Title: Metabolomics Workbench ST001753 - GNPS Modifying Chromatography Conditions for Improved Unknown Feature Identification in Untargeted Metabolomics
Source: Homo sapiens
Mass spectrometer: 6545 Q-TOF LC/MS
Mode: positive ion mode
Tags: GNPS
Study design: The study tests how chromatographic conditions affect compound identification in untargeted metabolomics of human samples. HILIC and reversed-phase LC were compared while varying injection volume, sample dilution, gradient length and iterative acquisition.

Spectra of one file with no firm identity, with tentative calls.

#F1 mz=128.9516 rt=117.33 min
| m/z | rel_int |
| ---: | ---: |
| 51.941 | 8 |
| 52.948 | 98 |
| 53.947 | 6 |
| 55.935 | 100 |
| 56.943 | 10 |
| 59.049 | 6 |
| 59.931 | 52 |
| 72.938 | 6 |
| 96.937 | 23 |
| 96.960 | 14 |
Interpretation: Likely inorganic or metal-containing ion.

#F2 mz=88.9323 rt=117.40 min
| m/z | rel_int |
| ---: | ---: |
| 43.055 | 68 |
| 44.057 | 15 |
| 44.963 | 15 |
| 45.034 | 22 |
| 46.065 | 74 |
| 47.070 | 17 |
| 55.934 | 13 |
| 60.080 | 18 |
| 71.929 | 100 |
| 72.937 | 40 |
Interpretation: Probably not a sample metabolite as such: iron adduct ion, FeHO2+.

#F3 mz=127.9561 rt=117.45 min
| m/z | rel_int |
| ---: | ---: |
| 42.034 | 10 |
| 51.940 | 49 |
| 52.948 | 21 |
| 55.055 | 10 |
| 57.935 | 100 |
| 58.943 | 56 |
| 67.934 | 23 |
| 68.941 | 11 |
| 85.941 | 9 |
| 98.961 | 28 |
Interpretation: Likely inorganic or metal-containing ion.

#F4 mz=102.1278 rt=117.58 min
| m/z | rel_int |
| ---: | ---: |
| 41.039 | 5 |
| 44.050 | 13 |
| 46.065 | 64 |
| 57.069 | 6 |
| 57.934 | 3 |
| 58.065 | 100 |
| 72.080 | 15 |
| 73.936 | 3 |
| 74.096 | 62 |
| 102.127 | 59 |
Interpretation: [M+H]+ of C6H15N, probably Triethylamine, CCN(CC)CC. Class: Organonitrogen compounds.
Ranked candidates for C6H15N [M+H]+: Triethylamine, CCN(CC)CC, p=0.80; none of these, p=0.20
Peak assignments: 41.039 = C3H5+; 44.050 = C2H6N+; 46.065 = C2H8N+; 58.065 = C3H8N+; 72.080 = C4H10N+; 74.096 = C4H12N+; 102.127 = precursor

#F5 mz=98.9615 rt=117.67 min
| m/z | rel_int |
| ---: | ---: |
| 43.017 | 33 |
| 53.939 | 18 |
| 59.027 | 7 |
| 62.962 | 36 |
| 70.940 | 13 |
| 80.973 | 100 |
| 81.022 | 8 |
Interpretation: Likely inorganic or metal-containing ion.

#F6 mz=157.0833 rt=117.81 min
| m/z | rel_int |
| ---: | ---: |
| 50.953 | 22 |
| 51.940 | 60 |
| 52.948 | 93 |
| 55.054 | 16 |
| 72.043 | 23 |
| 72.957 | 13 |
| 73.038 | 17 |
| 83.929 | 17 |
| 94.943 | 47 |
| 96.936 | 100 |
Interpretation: Likely inorganic or metal-containing ion.

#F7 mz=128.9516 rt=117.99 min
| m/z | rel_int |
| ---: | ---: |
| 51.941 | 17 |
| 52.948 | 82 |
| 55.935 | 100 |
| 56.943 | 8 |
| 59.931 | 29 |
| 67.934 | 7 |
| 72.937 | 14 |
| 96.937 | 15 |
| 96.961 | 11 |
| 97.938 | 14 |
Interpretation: Likely inorganic or metal-containing ion.

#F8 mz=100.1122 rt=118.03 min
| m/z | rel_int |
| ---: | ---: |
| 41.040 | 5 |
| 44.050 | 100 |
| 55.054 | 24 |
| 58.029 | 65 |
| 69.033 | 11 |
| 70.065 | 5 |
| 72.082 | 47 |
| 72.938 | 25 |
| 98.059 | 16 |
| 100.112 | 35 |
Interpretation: Ion formula probably C6H14N+. This spectrum alone may not be enough to confirm it.

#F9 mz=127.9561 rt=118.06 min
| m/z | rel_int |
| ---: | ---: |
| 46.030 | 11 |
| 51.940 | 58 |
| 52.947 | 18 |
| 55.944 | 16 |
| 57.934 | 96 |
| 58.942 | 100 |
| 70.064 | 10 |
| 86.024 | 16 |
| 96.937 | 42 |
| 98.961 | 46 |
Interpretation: Likely inorganic or metal-containing ion.

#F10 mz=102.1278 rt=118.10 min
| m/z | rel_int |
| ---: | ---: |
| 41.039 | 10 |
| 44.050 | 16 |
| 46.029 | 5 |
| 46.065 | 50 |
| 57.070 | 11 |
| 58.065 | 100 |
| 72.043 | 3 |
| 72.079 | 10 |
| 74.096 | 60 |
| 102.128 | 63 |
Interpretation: [M+H]+ of C6H15N, probably Triethylamine, CCN(CC)CC. Class: Organonitrogen compounds.
Ranked candidates for C6H15N [M+H]+: Triethylamine, CCN(CC)CC, p=0.80; none of these, p=0.20
Peak assignments: 41.039 = C3H5+; 44.050 = C2H6N+; 46.065 = C2H8N+; 57.070 = C4H9+; 58.065 = C3H8N+; 74.096 = C4H12N+; 102.128 = precursor

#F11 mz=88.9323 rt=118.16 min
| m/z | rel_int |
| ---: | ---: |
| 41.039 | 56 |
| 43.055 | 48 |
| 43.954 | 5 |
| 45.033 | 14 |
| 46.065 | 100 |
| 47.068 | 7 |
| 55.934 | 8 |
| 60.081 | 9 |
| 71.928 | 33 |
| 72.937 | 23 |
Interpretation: Probably not a sample metabolite as such: iron adduct ion, FeHO2+.

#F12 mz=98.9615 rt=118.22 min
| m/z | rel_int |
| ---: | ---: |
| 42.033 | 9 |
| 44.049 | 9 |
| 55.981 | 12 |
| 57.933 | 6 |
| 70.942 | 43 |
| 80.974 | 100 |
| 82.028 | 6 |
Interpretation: Likely inorganic or metal-containing ion.

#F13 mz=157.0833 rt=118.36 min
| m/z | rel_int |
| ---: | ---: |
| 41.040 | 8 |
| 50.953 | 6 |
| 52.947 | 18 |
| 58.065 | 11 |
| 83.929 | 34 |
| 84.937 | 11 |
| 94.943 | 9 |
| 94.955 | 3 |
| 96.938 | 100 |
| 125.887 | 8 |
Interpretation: Likely inorganic or metal-containing ion.

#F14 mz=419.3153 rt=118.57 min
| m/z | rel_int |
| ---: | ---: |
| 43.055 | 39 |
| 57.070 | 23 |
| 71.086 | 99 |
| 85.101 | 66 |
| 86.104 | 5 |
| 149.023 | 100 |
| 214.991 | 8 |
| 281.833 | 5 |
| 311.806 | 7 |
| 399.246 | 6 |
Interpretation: Tentatively Diisononyl phthalate, CC(C)CCCCCCOC(=O)c1ccccc1C(=O)OCCCCCCC(C)C or a related isomer (C26H42O4, [M+H]+). Class: Benzene and substituted derivatives.
Ranked candidates for C26H42O4 [M+H]+: Diisononyl phthalate, CC(C)CCCCCCOC(=O)c1ccccc1C(=O)OCCCCCCC(C)C, p=0.69; Bis(3,5,5-trimethylhexyl) phthalate, CC(CCOC(=O)c1ccccc1C(=O)OCCC(C)CC(C)(C)C)CC(C)(C)C, p=0.08; none of these, p=0.23
Peak assignments: 43.055 = C3H7+; 57.070 = C4H9+; 71.086 = C5H11+; 85.101 = C6H13+; 149.023 = C8H5O3+

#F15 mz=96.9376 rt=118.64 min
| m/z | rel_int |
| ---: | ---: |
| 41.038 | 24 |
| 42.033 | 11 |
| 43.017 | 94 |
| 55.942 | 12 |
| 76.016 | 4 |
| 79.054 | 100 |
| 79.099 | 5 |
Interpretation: Formula: undetermined. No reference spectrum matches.

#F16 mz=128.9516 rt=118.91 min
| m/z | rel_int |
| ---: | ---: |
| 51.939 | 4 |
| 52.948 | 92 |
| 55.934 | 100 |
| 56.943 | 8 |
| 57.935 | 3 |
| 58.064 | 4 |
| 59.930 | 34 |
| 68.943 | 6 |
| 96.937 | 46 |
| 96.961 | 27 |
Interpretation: Likely inorganic or metal-containing ion.

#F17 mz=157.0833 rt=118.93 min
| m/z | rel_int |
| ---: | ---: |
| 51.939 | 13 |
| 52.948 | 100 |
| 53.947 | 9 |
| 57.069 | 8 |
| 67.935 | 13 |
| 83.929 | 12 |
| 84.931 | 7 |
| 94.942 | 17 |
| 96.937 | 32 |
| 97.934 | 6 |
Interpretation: Likely inorganic or metal-containing ion.

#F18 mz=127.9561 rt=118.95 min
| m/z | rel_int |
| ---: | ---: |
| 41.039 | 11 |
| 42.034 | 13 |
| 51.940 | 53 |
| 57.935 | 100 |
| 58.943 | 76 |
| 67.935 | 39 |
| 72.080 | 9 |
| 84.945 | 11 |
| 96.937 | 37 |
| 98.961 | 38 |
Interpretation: Likely inorganic or metal-containing ion.

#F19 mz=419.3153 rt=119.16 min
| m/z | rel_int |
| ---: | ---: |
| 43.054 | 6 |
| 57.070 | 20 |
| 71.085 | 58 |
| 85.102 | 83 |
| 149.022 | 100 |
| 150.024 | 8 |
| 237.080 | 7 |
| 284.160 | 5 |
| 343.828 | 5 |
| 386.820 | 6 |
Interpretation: Ion formula probably C26H43O4+. This spectrum alone may not be enough to confirm it.
Peak assignments: 43.054 = C3H7+; 57.070 = C4H9+; 71.085 = C5H11+; 85.102 = C6H13+

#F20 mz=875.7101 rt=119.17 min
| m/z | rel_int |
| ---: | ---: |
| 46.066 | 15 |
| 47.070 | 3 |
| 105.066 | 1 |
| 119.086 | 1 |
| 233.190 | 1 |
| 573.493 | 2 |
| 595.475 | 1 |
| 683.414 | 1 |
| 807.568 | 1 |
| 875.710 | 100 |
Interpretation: Small ions: 119.086 C9H11+, 46.066 C2H8N+. Formula: undetermined. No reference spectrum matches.

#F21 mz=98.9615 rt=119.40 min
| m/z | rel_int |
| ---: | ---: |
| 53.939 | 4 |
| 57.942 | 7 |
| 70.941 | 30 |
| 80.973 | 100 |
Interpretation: Likely inorganic or metal-containing ion.

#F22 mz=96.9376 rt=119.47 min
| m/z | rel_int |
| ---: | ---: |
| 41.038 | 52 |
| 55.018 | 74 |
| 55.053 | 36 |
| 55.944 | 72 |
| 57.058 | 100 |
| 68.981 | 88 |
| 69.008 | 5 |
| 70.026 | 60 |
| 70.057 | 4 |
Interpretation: Likely inorganic or metal-containing ion. A better scan would help confirm this.

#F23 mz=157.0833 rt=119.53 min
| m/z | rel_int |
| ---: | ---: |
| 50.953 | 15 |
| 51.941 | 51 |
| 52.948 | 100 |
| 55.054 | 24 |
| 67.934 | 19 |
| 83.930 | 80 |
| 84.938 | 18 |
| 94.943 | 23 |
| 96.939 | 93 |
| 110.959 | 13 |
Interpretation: Likely inorganic or metal-containing ion.

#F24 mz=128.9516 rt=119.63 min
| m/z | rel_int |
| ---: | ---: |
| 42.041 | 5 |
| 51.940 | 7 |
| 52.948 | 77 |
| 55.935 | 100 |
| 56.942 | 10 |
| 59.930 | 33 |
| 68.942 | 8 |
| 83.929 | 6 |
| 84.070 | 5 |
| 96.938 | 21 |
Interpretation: Likely inorganic or metal-containing ion.

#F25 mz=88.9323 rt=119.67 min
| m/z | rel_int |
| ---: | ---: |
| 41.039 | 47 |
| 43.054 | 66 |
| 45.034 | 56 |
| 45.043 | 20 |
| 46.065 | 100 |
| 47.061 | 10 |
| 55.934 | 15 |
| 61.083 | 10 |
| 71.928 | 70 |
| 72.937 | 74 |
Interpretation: Probably not a sample metabolite as such: iron adduct ion, FeHO2+.

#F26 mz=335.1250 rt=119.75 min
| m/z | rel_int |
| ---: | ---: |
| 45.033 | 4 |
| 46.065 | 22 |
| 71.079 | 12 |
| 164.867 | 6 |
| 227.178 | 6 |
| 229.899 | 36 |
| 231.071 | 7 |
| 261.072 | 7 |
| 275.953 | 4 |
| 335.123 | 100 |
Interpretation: Small ions: 46.065 C2H8N+, 45.033 C2H5O+. Formula: undetermined. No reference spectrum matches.

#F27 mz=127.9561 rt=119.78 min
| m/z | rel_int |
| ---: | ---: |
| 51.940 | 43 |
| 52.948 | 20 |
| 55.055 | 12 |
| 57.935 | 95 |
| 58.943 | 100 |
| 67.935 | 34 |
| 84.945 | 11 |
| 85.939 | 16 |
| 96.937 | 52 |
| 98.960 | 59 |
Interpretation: Likely inorganic or metal-containing ion.

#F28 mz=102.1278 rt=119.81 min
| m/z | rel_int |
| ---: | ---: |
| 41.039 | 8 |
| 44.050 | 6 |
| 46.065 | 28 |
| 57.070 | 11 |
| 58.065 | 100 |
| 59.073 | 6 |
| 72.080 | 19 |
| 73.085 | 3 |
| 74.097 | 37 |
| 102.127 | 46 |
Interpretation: [M+H]+ of C6H15N, probably Triethylamine, CCN(CC)CC. Class: Organonitrogen compounds.
Ranked candidates for C6H15N [M+H]+: Triethylamine, CCN(CC)CC, p=0.80; none of these, p=0.20
Peak assignments: 41.039 = C3H5+; 44.050 = C2H6N+; 46.065 = C2H8N+; 57.070 = C4H9+; 58.065 = C3H8N+; 72.080 = C4H10N+; 74.097 = C4H12N+; 102.127 = precursor

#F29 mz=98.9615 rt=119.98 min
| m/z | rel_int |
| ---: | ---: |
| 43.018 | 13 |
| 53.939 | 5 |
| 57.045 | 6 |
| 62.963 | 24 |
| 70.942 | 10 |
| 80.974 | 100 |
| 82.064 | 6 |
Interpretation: Likely inorganic or metal-containing ion.

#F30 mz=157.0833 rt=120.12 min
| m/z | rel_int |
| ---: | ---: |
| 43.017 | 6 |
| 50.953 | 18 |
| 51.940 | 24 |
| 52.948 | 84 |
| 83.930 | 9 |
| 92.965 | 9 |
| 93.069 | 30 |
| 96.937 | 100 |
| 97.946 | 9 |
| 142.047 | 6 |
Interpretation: Likely inorganic or metal-containing ion.
